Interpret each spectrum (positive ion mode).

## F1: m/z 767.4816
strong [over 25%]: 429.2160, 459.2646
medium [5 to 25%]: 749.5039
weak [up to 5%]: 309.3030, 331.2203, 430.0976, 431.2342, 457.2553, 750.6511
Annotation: The ion is C40H73NaO10P+. A better scan would help confirm this. Retention 43.0 min.

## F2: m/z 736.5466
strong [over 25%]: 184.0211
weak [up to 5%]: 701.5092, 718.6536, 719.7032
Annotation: Ranked ion formulas (unconfirmed): C39H79NO9P+ (60% of fragment height). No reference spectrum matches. Retention 43.1 min.

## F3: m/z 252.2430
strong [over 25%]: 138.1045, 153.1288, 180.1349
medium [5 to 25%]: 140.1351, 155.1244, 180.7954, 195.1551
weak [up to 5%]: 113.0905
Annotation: The ion is C15H30N3+. A better scan would help confirm this. Some main peaks are unassigned, so the spectrum may be mixed. Retention 43.1 min.

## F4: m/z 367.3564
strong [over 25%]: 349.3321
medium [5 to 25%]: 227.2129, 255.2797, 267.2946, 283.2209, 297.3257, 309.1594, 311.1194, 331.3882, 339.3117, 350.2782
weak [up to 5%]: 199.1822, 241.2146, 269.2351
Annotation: Ion formula probably C24H47O2+. Some main peaks are unassigned, so the spectrum may be mixed. Retention 43.2 min.

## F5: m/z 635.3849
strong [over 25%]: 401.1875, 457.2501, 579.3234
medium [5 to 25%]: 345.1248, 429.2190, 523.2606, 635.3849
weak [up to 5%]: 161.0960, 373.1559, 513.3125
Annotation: Losses from the precursor: C4H8 to 579.3234. Ranked ion formulas (unconfirmed): C39H56O5P+ (100% of fragment height). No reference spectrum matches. Retention 43.4 min.

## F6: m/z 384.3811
strong [over 25%]: 310.3100 [C20H40NO+ (C4H10O lost)], 366.3725 [C24H48NO+ (H2O lost)]
medium [5 to 25%]: 103.0753 [C5H11O2+], 323.3303 [C22H43O+ (C2H7NO lost)], 384.3831 [C24H50NO2+ (precursor)]
Annotation: Tentatively the lipid NAE 22:0 (C24H49NO2, [M+H]+). Retention 43.5 min.

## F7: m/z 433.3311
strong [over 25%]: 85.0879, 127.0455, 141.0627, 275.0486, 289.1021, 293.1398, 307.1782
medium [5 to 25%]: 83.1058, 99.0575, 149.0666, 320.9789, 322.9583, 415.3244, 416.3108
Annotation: Ion formula probably C27H45O4+. A better scan would help confirm this. Some main peaks are unassigned, so the spectrum may be mixed. Retention 43.5 min.

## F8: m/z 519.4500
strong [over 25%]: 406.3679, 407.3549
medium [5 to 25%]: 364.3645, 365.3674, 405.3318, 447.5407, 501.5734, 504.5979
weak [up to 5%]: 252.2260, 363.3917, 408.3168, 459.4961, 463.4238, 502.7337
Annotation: Ranked ion formulas (unconfirmed): C32H59N2O3+ (33% of fragment height). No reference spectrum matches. Retention 43.9 min.

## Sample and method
Species: Homo sapiens
Mass spectrometer: LTQ Orbitrap Velos
Preparation in this study: MPLEx chloroform/methanol extraction; lipid (organic) phase analysed by LC-MS/MS on LTQ Orbitrap Velos, positive mode, HSS T3 column.
Extract: MPLEx chloroform/methanol, organic phase
Material: primary human airway epithelial cells
Time: 0 h
Method: lipidomics, positive mode, LTQ Orbitrap Velos, HSS T3 column
Treatment: icMERS-CoV infection
Project: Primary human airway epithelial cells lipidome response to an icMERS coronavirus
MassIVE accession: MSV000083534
